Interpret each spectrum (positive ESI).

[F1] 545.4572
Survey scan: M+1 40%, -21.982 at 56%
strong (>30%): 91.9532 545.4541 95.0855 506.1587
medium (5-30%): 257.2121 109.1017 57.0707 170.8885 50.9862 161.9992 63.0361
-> Best ion formula, uncertain: C33H62NaO4+. This ion alone may not settle the call. Some main peaks are unassigned, so the spectrum may be mixed. Observed at 19.0 min. CE 27.5.

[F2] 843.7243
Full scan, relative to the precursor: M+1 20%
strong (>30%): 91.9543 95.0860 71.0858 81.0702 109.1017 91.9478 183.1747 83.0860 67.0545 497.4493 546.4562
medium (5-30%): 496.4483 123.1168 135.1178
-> Best ion formula, uncertain: C53H96NO6+. The selected precursor is its M+1 isotope peak. Observed at 19.1 min. CE 27.5.

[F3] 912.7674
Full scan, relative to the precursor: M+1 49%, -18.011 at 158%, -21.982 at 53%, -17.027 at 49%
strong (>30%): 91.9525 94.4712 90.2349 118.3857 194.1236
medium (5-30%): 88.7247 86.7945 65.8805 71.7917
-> Best ion formula, uncertain: C57H102NO7+. A better scan would help confirm this. Some main peaks are unassigned, so the spectrum may be mixed. Observed at 19.2 min. CE 27.5.

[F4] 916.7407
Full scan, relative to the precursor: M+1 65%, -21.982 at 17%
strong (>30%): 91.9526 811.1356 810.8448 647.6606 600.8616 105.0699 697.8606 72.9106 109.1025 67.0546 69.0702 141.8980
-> Best ion formula, uncertain: C59H98NO6+. Some main peaks are unassigned, so the spectrum may be mixed. Observed at 19.0 min. CE 27.5.

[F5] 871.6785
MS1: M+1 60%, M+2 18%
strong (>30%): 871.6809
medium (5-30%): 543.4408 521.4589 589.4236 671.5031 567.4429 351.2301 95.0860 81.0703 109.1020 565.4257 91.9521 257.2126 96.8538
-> Likely formula C55H92O6 ([M+Na]+, ion C55H92NaO6+). Class: Glycerolipids. Observed at 19.1 min. CE 27.5.
Fragment ions: 81.0703 = C6H9+; 95.0860 = C7H11+; 109.1020 = C8H13+; 257.2126 = C15H29O3+; 671.5031 = C43H68NaO4+; 871.6809 = C55H92NaO6+ (precursor)

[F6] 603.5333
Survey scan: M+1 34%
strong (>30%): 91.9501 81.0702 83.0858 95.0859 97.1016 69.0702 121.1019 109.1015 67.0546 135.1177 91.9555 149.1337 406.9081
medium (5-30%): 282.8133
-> Best ion formula, uncertain: C39H71O4+. Observed at 18.8 min. CE 27.5.
Fragment ions: 67.0546 = C5H7+; 69.0702 = C5H9+; 81.0702 = C6H9+; 83.0858 = C6H11+; 95.0859 = C7H11+; 97.1016 = C7H13+; 109.1015 = C8H13+; 121.1019 = C9H13+; 135.1177 = C10H15+; 149.1337 = C11H17+

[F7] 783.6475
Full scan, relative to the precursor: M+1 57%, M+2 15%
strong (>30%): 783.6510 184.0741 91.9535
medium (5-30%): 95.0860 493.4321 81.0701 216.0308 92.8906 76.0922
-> Small ions: 95.0860 C7H11+, 81.0701 C6H9+. Observed at 19.1 min. CE 27.5.

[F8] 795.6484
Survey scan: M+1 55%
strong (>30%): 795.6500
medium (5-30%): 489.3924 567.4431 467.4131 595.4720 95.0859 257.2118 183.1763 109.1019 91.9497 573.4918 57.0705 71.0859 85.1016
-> Best ion formula, uncertain: C51H87O6+. Observed at 19.3 min. CE 27.5.
Fragment ions: 57.0705 = C4H9+; 71.0859 = C5H11+; 85.1016 = C6H13+; 95.0859 = C7H11+; 109.1019 = C8H13+; 183.1763 = C12H23O+; 257.2118 = C15H29O3+; 467.4131 = C29H55O4+; 489.3924 = C31H53O4+; 567.4431 = C37H59O4+; 573.4918 = C37H65O4+; 595.4720 = C39H63O4+; 795.6500 = C51H87O6+ (precursor)

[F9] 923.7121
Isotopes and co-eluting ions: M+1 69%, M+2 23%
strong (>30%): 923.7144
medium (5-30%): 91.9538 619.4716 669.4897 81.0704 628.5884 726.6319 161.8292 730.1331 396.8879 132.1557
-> Best ion formula, uncertain: C59H96NaO6+. Class: Glycerolipids. A better scan would help confirm this. Observed at 19.3 min. CE 27.5.
Fragment ions: 81.0704 = C6H9+; 923.7144 = C59H96NaO6+ (precursor)

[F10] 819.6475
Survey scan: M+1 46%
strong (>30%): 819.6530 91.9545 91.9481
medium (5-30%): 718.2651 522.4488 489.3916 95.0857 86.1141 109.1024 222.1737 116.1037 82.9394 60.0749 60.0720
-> Ion formula C51H88NaO6+; adduct and structure open. This ion alone may not settle the call. Some main peaks are unassigned, so the spectrum may be mixed. Observed at 19.0 min. CE 27.5.

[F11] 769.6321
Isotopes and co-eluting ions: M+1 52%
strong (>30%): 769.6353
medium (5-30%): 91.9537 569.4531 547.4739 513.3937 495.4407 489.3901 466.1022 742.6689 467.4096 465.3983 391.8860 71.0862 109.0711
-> Ion formula C47H86NaO6+; adduct and structure open. Class: Glycerolipids. This ion alone may not settle the call. Observed at 19.2 min. CE 27.5.
Fragment ions: 71.0862 = C5H11+; 465.3983 = C29H53O4+; 489.3901 = C29H54NaO4+; 513.3937 = C31H54NaO4+; 569.4531 = C35H62NaO4+; 769.6353 = C47H86NaO6+ (precursor)

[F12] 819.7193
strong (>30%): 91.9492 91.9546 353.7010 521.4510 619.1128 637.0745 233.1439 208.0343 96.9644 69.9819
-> Best ion formula, uncertain: C50H95N2O6+. This ion alone may not settle the call. Some main peaks are unassigned, so the spectrum may be mixed. The spectrum may be mixed. Observed at 19.0 min. CE 27.5.

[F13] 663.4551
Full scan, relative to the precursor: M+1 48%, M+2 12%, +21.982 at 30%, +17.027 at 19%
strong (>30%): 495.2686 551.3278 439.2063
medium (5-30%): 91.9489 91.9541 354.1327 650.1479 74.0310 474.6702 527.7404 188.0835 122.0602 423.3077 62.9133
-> Tentatively Tris(2,4-di-tert-butylphenyl)phosphate, CC(C)(C)c1ccc(OP(=O)(Oc2ccc(C(C)(C)C)cc2C(C)(C)C)Oc2ccc(C(C)(C)C)cc2C(C)(C)C)c(C(C)(C)C)c1 (C42H63O4P, [M+H]+). A better scan would help confirm this. Observed at 19.4 min. CE 27.5.
Ranked candidates for C42H63O4P [M+H]+: Tris(2,4-di-tert-butylphenyl)phosphate, CC(C)(C)c1ccc(OP(=O)(Oc2ccc(C(C)(C)C)cc2C(C)(C)C)Oc2ccc(C(C)(C)C)cc2C(C)(C)C)c(C(C)(C)C)c1: 0.64; tris(3,5-ditert-butylphenyl) phosphate, CC(C)(C)c1cc(OP(=O)(Oc2cc(C(C)(C)C)cc(C(C)(C)C)c2)Oc2cc(C(C)(C)C)cc(C(C)(C)C)c2)cc(C(C)(C)C)c1: 0.06; other: 0.30
Fragment ions: 423.3077 = C32H39+; 439.2063 = C26H32O4P+; 495.2686 = C30H40O4P+; 551.3278 = C34H48O4P+

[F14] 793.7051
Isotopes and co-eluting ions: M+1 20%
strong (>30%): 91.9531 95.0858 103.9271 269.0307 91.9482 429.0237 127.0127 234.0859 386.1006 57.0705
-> Best ion formula, uncertain: C48H93N2O6+. This ion alone may not settle the call. Observed at 19.0 min. CE 27.5.

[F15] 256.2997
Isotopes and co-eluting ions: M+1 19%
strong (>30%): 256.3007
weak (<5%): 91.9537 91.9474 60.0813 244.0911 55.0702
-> Best ion formula, uncertain: C17H38N+. Observed at 19.0 min. CE 27.5.

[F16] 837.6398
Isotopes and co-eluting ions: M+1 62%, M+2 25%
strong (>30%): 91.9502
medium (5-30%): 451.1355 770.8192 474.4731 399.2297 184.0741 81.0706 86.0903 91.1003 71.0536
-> Best ion formula, uncertain: C51H90KO6+. This ion alone may not settle the call. Some main peaks are unassigned, so the spectrum may be mixed. Observed at 19.3 min. CE 27.5.

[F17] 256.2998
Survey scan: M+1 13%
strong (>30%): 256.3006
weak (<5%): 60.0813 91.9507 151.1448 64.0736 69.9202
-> Ion formula C17H38N+; adduct and structure open. Observed at 19.4 min. CE 27.5.

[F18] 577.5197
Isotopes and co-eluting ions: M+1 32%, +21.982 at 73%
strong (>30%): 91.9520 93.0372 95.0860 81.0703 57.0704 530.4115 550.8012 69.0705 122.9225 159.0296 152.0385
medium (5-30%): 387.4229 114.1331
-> Ion formula C37H69O4+; adduct and structure open. A better scan would help confirm this. Some main peaks are unassigned, so the spectrum may be mixed. Observed at 19.2 min. CE 27.5.

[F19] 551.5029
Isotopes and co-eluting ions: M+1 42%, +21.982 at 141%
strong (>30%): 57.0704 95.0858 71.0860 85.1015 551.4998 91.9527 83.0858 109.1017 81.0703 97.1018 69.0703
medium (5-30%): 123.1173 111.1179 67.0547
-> Best ion formula, uncertain: C35H67O4+. Observed at 18.9 min. CE 27.5.
Fragment ions: 57.0704 = C4H9+; 67.0547 = C5H7+; 69.0703 = C5H9+; 71.0860 = C5H11+; 81.0703 = C6H9+; 83.0858 = C6H11+; 85.1015 = C6H13+; 95.0858 = C7H11+; 97.1018 = C7H13+; 109.1017 = C8H13+; 111.1179 = C8H15+; 123.1173 = C9H15+; 551.4998 = C35H67O4+ (precursor)

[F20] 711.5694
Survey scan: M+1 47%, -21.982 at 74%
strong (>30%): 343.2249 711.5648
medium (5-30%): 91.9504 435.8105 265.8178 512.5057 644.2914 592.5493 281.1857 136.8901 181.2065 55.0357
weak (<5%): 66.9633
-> Likely the lipid CE 20:4;O (C47H76O3, [M+Na]+). A better scan would help confirm this. Observed at 19.1 min. CE 27.5.

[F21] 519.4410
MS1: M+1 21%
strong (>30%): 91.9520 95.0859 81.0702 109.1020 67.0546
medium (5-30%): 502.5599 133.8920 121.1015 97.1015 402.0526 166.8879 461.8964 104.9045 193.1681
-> Best ion formula, uncertain: C33H59O4+. A better scan would help confirm this. Observed at 19.1 min. CE 27.5.
Fragment ions: 67.0546 = C5H7+; 81.0702 = C6H9+; 95.0859 = C7H11+; 97.1015 = C7H13+; 109.1020 = C8H13+; 121.1015 = C9H13+

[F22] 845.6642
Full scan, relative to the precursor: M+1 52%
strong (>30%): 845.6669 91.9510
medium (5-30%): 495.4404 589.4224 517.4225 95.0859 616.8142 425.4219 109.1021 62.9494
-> Ion formula C53H90NaO6+; adduct and structure open. This ion alone may not settle the call. Observed at 19.3 min. CE 27.5.
Fragment ions: 95.0859 = C7H11+; 109.1021 = C8H13+; 589.4224 = C37H58NaO4+; 845.6669 = C53H90NaO6+ (precursor)

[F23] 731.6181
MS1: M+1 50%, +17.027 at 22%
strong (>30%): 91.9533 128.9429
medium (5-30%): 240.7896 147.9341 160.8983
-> Best ion formula, uncertain: C44H84NaO6+. This ion alone may not settle the call. Some main peaks are unassigned, so the spectrum may be mixed. Observed at 19.4 min. CE 27.5.

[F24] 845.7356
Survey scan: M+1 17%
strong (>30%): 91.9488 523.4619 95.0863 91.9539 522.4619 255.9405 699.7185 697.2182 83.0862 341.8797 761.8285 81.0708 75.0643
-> Best ion formula, uncertain: C52H97N2O6+. This ion alone may not settle the call. Observed at 19.4 min. CE 27.5.

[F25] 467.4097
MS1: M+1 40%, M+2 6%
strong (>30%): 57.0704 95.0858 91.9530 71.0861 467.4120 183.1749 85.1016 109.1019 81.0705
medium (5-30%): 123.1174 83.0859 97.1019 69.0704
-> Best ion formula, uncertain: C29H55O4+. Class: Glycerolipids. Possibly formed in the source. Observed at 19.4 min. CE 27.5.
Fragment ions: 57.0704 = C4H9+; 69.0704 = C5H9+; 71.0861 = C5H11+; 81.0705 = C6H9+; 83.0859 = C6H11+; 85.1016 = C6H13+; 95.0858 = C7H11+; 97.1019 = C7H13+; 109.1019 = C8H13+; 123.1174 = C9H15+; 183.1749 = C12H23O+; 467.4120 = C29H55O4+ (precursor)

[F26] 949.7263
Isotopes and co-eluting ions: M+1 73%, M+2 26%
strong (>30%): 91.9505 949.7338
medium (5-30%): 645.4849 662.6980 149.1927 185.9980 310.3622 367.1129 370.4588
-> Best ion formula, uncertain: C61H98NaO6+. A better scan would help confirm this. Observed at 19.4 min. CE 27.5.

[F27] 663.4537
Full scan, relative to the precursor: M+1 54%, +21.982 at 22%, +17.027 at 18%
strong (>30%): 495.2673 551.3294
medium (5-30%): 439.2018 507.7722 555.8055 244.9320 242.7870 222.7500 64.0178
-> Likely Tris(2,4-di-tert-butylphenyl)phosphate, CC(C)(C)c1ccc(OP(=O)(Oc2ccc(C(C)(C)C)cc2C(C)(C)C)Oc2ccc(C(C)(C)C)cc2C(C)(C)C)c(C(C)(C)C)c1 or a close isomer (C42H63O4P, [M+H]+). Class: Organic phosphoric acids and derivatives. Observed at 19.0 min. CE 27.5.
Ranked candidates for C42H63O4P [M+H]+: Tris(2,4-di-tert-butylphenyl)phosphate, CC(C)(C)c1ccc(OP(=O)(Oc2ccc(C(C)(C)C)cc2C(C)(C)C)Oc2ccc(C(C)(C)C)cc2C(C)(C)C)c(C(C)(C)C)c1: 0.47; tris(3,5-ditert-butylphenyl) phosphate, CC(C)(C)c1cc(OP(=O)(Oc2cc(C(C)(C)C)cc(C(C)(C)C)c2)Oc2cc(C(C)(C)C)cc(C(C)(C)C)c2)cc(C(C)(C)C)c1: 0.04; other: 0.49
Fragment ions: 439.2018 = C26H32O4P+; 495.2673 = C30H40O4P+; 551.3294 = C34H48O4P+

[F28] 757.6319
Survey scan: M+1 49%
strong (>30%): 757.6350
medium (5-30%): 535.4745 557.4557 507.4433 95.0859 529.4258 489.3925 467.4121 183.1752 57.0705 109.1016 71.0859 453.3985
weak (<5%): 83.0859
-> Likely formula C46H86O6 ([M+Na]+, ion C46H86NaO6+). Observed at 19.1 min. CE 27.5.
Fragment ions: 57.0705 = C4H9+; 71.0859 = C5H11+; 83.0859 = C6H11+; 95.0859 = C7H11+; 109.1016 = C8H13+; 183.1752 = C12H23O+; 453.3985 = C28H53O4+; 529.4258 = C32H58NaO4+; 557.4557 = C34H62NaO4+; 757.6350 = C46H86NaO6+ (precursor)

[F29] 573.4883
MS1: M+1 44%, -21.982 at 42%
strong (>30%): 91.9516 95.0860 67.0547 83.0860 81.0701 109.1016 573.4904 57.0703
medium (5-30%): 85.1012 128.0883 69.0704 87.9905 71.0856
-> Best ion formula, uncertain: C35H66NaO4+. This ion alone may not settle the call. Observed at 19.0 min. CE 27.5.
Fragment ions: 57.0703 = C4H9+; 67.0547 = C5H7+; 69.0704 = C5H9+; 71.0856 = C5H11+; 81.0701 = C6H9+; 83.0860 = C6H11+; 85.1012 = C6H13+; 95.0860 = C7H11+; 109.1016 = C8H13+; 573.4904 = C35H66NaO4+ (precursor)

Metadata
Species: Mus musculus
Acquired on: Thermo Q Exactive Orbitrap
Study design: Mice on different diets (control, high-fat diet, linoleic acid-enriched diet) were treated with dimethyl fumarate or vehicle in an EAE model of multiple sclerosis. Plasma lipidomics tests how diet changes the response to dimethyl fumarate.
Material: blood plasma
Treatment: vehicle
Medium: linoleic acid-enriched diet
Sample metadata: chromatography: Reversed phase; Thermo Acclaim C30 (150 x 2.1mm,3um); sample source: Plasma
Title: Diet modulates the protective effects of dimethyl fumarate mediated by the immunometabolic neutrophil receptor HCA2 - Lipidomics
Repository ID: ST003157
